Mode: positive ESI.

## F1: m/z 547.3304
strong (>30%): 89.0592 [C4H9O2+] 133.0854 [C6H13O3+]
medium (5-30%): 87.0436 [C4H7O2+] 107.0697 [C4H11O3+] 177.1115 [C8H17O4+]
weak (<5%): 90.0625 131.0698 134.0887
Result: Likely dodecaethylene glycol, OCCOCCOCCOCCOCCOCCOCCOCCOCCOCCOCCOCCO (C24H50O13, [M+H]+). Retention time: 4.0 min.
Possible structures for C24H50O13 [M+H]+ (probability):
- dodecaethylene glycol, OCCOCCOCCOCCOCCOCCOCCOCCOCCOCCOCCOCCO (0.84)
- something else (0.16)

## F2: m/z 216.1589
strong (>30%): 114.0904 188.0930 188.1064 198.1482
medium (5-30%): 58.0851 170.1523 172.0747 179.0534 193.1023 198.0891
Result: Ion formula C11H22NO3+; adduct and structure open. Retention time: 5.0 min.

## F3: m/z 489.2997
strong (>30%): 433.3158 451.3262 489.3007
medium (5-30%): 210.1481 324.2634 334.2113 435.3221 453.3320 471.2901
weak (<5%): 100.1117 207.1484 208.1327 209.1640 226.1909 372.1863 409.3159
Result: Best ion formula, uncertain: C20H45N2O11+. Another ion of the same compound would help confirm this. Retention time: 4.7 min.

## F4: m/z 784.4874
strong (>30%): 89.0591 [C4H9O2+] 133.0853 [C6H13O3+]
medium (5-30%): 87.0435 [C4H7O2+] 107.0696 [C4H11O3+] 131.0698 [C6H11O3+] 177.1113 [C8H17O4+]
weak (<5%): 73.0642 117.0903 175.0958
Result: Likely HO-PEG17-OH, OCCOCCOCCOCCOCCOCCOCCOCCOCCOCCOCCOCCOCCOCCOCCOCCOCCO (C34H70O18, [M+NH4]+). Retention time: 4.6 min.
Possible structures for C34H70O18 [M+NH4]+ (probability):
- HO-PEG17-OH, OCCOCCOCCOCCOCCOCCOCCOCCOCCOCCOCCOCCOCCOCCOCCOCCOCCO (0.87)
- something else (0.13)

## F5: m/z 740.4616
strong (>30%): 89.0591 [C4H9O2+] 133.0853 [C6H13O3+]
medium (5-30%): 87.0435 [C4H7O2+] 107.0696 [C4H11O3+] 131.0697 [C6H11O3+] 177.1115 [C8H17O4+]
weak (<5%): 73.0645 117.0903 151.0961 175.0956
Result: Likely HO-PEG16-OH, OCCOCCOCCOCCOCCOCCOCCOCCOCCOCCOCCOCCOCCOCCOCCOCCO (C32H66O17, [M+NH4]+). Retention time: 4.6 min.
Possible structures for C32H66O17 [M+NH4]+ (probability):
- HO-PEG16-OH, OCCOCCOCCOCCOCCOCCOCCOCCOCCOCCOCCOCCOCCOCCOCCOCCO (0.84)
- something else (0.16)

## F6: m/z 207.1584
strong (>30%): 89.0593 [C4H9O2+]
medium (5-30%): 57.0704 [C4H9+] 83.0851 [C6H11+] 101.0956 [C6H13O+] 107.0699 [C4H11O3+] 119.0850 [C9H11+] 123.0800 [C8H11O+] 133.0855 [C6H13O3+] 133.1002 147.0800 147.1165 149.0956 151.0751 151.0961 [C6H15O4+] 161.0959 161.1320 165.0906 189.0903 189.1267
weak (<5%): 149.0231 165.1264 179.1429
Result: Likely Triethylene glycol monobutyl ether, CCCCOCCOCCOCCO or a close isomer (C10H22O4, [M+H]+). Retention time: 4.8 min.
Possible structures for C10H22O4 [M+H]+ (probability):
- Triethylene glycol monobutyl ether, CCCCOCCOCCOCCO (0.27)
- something else (0.73)

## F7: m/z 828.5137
strong (>30%): 89.0592 [C4H9O2+] 133.0854 [C6H13O3+]
medium (5-30%): 87.0435 [C4H7O2+] 129.9041 131.0692 [C6H11O3+] 177.1107 [C8H17O4+] 216.2351 251.7467 368.8009 413.1290
weak (<5%): 57.8988 66.0799 75.0508 98.0446 127.0164 127.1271 160.9261 234.8764 332.8717 600.8528 692.2624
Result: [M+NH4]+ of C36H74O19; best candidate, uncertain: OCCOCCOCCOCCOCCOCCOCCOCCOCCOCCOCCOCCOCCOCCOCCOCCOCCOCCO. Retention time: 4.8 min.
Possible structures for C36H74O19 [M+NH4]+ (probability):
- OCCOCCOCCOCCOCCOCCOCCOCCOCCOCCOCCOCCOCCOCCOCCOCCOCCOCCO (0.67)
- something else (0.33)

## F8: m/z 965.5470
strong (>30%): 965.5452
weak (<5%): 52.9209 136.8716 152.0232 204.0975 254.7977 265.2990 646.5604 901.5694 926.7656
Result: Ion formula C42H86NaO22+; adduct and structure open. Another ion of the same compound would help confirm this. Retention time: 5.0 min.

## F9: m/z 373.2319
strong (>30%): 210.1481 [C12H20NO2+] 228.1586 [C12H22NO3+]
medium (5-30%): 211.1514 227.1747 [C12H23N2O2+] 245.1851 [C12H25N2O3+] 337.2110 [C18H29N2O4+] 355.2215 [C18H31N2O5+]
weak (<5%): 100.1115 114.0908 128.0701 182.1533 229.1619 338.2133
Result: [M+H]+ of C18H32N2O6; best candidate, uncertain: O=C(O)CCCCC(=O)NCCCCCCNC(=O)CCCCC(=O)O. Retention time: 3.9 min.
Possible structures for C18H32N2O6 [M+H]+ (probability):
- O=C(O)CCCCC(=O)NCCCCCCNC(=O)CCCCC(=O)O (0.68)
- CC1(C)OC(=O)N(CCCCCCN2C(=O)OC(C)(C)C2(C)O)C1(C)O (0.04)
- something else (0.28)

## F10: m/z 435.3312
strong (>30%): 322.2476 [C18H32N3O2+] 435.3320 [C24H43N4O3+ (precursor)]
medium (5-30%): 114.0909 [C6H12NO+] 209.1642 [C12H21N2O+] 226.1907 [C12H24N3O+] 323.2516 339.2742 [C18H35N4O2+]
weak (<5%): 208.1802 [C12H22N3+] 210.1485 210.1676 227.1944 228.1587 321.2638 [C18H33N4O+] 340.2785
Result: Best ion formula, uncertain: C24H43N4O3+. Retention time: 3.9 min.

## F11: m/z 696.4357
strong (>30%): 89.0592 [C4H9O2+] 133.0854 [C6H13O3+]
medium (5-30%): 87.0436 [C4H7O2+] 107.0698 [C4H11O3+] 131.0698 [C6H11O3+] 177.1115 [C8H17O4+]
weak (<5%): 90.0625 117.0904 134.0888 175.0960
Result: Likely HO-PEG15-OH, OCCOCCOCCOCCOCCOCCOCCOCCOCCOCCOCCOCCOCCOCCOCCO (C30H62O16, [M+NH4]+). Retention time: 4.4 min.
Possible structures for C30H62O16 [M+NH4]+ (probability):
- HO-PEG15-OH, OCCOCCOCCOCCOCCOCCOCCOCCOCCOCCOCCOCCOCCOCCOCCO (0.89)
- something else (0.11)

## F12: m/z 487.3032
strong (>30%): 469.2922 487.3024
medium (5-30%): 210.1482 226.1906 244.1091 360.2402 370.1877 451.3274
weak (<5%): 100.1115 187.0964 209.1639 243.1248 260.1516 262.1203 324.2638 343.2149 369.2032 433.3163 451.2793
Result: Neutral losses: H2O to 469.2922. Low-mass fragments fit 100.1115 C6H14N+. Retention time: 4.8 min.

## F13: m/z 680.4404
strong (>30%): 89.0591 [C4H9O2+] 133.0853 [C6H13O3+]
medium (5-30%): 87.0434 [C4H7O2+] 107.0696 [C4H11O3+] 131.0696 [C6H11O3+] 134.0886 177.1113 [C8H17O4+]
weak (<5%): 90.0624 175.0962 178.1145
Result: C30H66NO15+; most likely C30H62O15 as [M+NH4]+. No structure assigned. Class: Organooxygen compounds. Retention time: 4.3 min.
Possible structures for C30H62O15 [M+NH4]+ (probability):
- CCOCCOCCOCCOCCOCCOCCOCCOCCOCCOCCOCCOCCOCCOCCO (0.43)
- OCCOCCOCCOCCOCCOCCOCCCCOCCOCCOCCOCCOCCOCCOCCO (0.17)
- something else (0.40)

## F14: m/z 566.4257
strong (>30%): 435.3313 [C24H43N4O3+] 548.4150 [C30H54N5O4+] 566.4253 [C30H56N5O5+ (precursor)]
medium (5-30%): 114.0909 [C6H12NO+] 209.1642 [C12H21N2O+] 228.1586 [C12H22NO3+] 322.2475 [C18H32N3O2+] 339.2744 [C18H35N4O2+] 341.2412 [C18H33N2O4+] 436.3349 453.3418 [C24H45N4O4+] 549.4184
weak (<5%): 210.1674 226.1909 [C12H24N3O+] 227.1747 321.2638 323.2544 340.2550 434.3474 452.3579 454.3461
Result: C30H56N5O5+; most likely C30H55N5O5 as [M+H]+. No structure assigned. Retention time: 4.3 min.
Possible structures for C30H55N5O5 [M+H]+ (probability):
- O=C1CCCCCNC(=O)CCCCCNC(=O)CCCCCNC(=O)CCCCCNC(=O)CCCCCN1 (0.45)
- something else (0.55)

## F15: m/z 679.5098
strong (>30%): 209.1642 [C12H21N2O+] 661.4979 [C36H65N6O5+] 679.5087 [C36H67N6O6+ (precursor)]
medium (5-30%): 100.1114 [C6H14N+] 210.1483 [C12H20NO2+] 226.1907 [C12H24N3O+] 228.1586 [C12H22NO3+] 309.2521 [C18H33N2O2+] 326.2790 [C18H36N3O2+] 336.2267 [C18H30N3O3+] 337.2069 [C13H29N4O6+] 435.3310 [C24H43N4O3+] 436.3149 [C24H42N3O4+] 452.3580 [C24H46N5O3+] 453.3423 [C24H45N4O4+] 552.4464 [C30H58N5O4+] 562.3939 [C30H52N5O5+]
weak (<5%): 117.0540 [C5H9O3+] 227.1750 [C12H23N2O2+] 335.2421 343.3068 662.5019
Result: [M+H]+ of C36H66N6O6; best candidate, uncertain: O=C1CCCCC(=O)NCCCCCCNC(=O)CCCCC(=O)NCCCCCCNC(=O)CCCCC(=O)NCCCCCCN1. Retention time: 4.9 min.
Possible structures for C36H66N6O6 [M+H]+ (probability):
- O=C1CCCCC(=O)NCCCCCCNC(=O)CCCCC(=O)NCCCCCCNC(=O)CCCCC(=O)NCCCCCCN1 (0.58)
- something else (0.42)

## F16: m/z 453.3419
strong (>30%): 322.2480 [C18H32N3O2+] 435.3318 [C24H43N4O3+] 453.3420 [C24H45N4O4+ (precursor)]
medium (5-30%): 209.1643 [C12H21N2O+] 228.1589 [C12H22NO3+] 323.2520 340.2578 [C18H34N3O3+] 436.3349
weak (<5%): 114.0909 226.1909 227.1752 339.2745
Result: [M+H]+ of C24H44N4O4; best candidate, uncertain: O=C1CCCCCNC(=O)CCCCCNC(=O)CCCCCNC(=O)CCCCCN1. Class: Lactams. Retention time: 3.9 min.
Possible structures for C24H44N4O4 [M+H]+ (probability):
- O=C1CCCCCNC(=O)CCCCCNC(=O)CCCCCNC(=O)CCCCCN1 (0.65)
- something else (0.35)

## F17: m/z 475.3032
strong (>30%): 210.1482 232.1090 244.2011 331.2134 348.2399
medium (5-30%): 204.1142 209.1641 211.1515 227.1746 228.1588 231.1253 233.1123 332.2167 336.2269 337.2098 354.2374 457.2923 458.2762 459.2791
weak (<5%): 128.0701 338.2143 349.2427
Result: Neutral losses: NH3 to 458.2762. Ranked ion formulas (unconfirmed): C27H40N4NaO2+ 0.19. Retention time: 5.1 min.

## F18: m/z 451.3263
strong (>30%): 210.1483 [C12H20NO2+] 227.1748 [C12H23N2O2+] 337.2107 [C18H29N2O4+] 354.2376 [C18H32N3O4+]
medium (5-30%): 98.0960 [C6H12N+] 208.1328 [C12H18NO2+] 209.1642 [C12H21N2O+] 211.1516 228.1588 [C12H22NO3+] 336.2272 [C18H30N3O3+] 338.2144 355.2408 451.3266 [C24H43N4O4+ (precursor)]
weak (<5%): 128.0702 [C6H10NO2+] 207.1488 228.1781 229.1621 307.2365 324.2633 433.3183
Result: C24H43N4O4+; most likely C24H42N4O4 as [M+H]+. No structure assigned. Class: Lactams. Retention time: 3.7 min.
Possible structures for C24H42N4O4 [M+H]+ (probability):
- O=C1CCCCC(=O)NCCCCCCNC(=O)CCCCC(=O)NCCCCC=CN1 (in silico) (0.15)
- something else (0.85)

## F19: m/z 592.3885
strong (>30%): 89.0592 [C4H9O2+] 133.0854 [C6H13O3+]
medium (5-30%): 87.0435 [C4H7O2+] 107.0697 [C4H11O3+] 131.0698 [C6H11O3+] 134.0885 177.1115 [C8H17O4+]
weak (<5%): 90.0625 151.0962 175.0960 221.1378
Result: C26H58NO13+; most likely C26H54O13 as [M+NH4]+. No structure assigned. Class: Organooxygen compounds. Retention time: 4.0 min.
Possible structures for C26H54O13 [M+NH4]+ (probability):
- CCOCCOCCOCCOCCOCCOCCOCCOCCOCCOCCOCCOCCO (0.43)
- OCCOCCOCCOCCOCCOCCCCOCCOCCOCCOCCOCCOCCO (0.05)
- something else (0.52)

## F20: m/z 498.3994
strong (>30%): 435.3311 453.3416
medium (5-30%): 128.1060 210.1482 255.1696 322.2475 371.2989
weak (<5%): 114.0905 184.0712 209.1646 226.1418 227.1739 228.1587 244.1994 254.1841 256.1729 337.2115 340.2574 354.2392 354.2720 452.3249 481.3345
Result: Neutral losses: C2H7N to 453.3416. Low-mass fragments fit 128.1060 C7H14NO+. Retention time: 3.9 min.

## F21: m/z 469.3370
strong (>30%): 469.3371 [C24H45N4O5+ (precursor)]
medium (5-30%): 100.1117 [C6H14N+] 209.1644 [C12H21N2O+] 226.1433 [C12H20NO3+] 227.1749 [C12H23N2O2+] 243.1698 [C12H23N2O3+] 353.2062 [C18H29N2O5+]
weak (<5%): 117.1381 [C6H17N2+] 210.1483 [C12H20NO2+] 210.1674 227.1465 228.1587 [C12H22NO3+] 228.1783 244.1733 354.2094 451.3269 [C24H43N4O4+] 452.3303
Result: C24H45N4O5+; most likely C24H44N4O5 as [M+H]+. No structure assigned. Retention time: 3.8 min.
Possible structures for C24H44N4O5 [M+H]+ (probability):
- O=C1CCCCC(=O)NCCCCCCNC(=O)CC(O)CCC(=O)NCCCCCCN1 (in silico) (0.09)
- O=C1CCCCC(=O)NCCCCCCNC(=O)C(O)CCCC(=O)NCCCCCCN1 (in silico) (0.03)
- O=C1CCCCC(=O)NCCCCC(O)CNC(=O)CCCCC(=O)NCCCCCCN1 (in silico) (0.03)
- something else (0.85)

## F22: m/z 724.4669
strong (>30%): 89.0592 [C4H9O2+] 133.0855 [C6H13O3+]
medium (5-30%): 87.0436 [C4H7O2+] 107.0698 [C4H11O3+] 131.0699 [C6H11O3+] 177.1117 [C8H17O4+]
weak (<5%): 90.0624 117.0907 134.0887 175.0963
Result: Best ion formula, uncertain: C32H70NO16+. Retention time: 4.4 min.
Possible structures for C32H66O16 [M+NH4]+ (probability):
- OCCOCCOCCOCCOCCOCCOCCOCCCCOCCOCCOCCOCCOCCOCCOCCO (in silico) (0.11)
- CCOCCOCCOCCOCCOCCOCCOCCOCCOCCOCCOCCOCCOCCOCCOCCO (0.04)
- something else (0.85)

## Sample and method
Source given for the study: environmental samples
MS platform: LTQ Orbitrap Elite
Material: sea spray aerosol on filter
Data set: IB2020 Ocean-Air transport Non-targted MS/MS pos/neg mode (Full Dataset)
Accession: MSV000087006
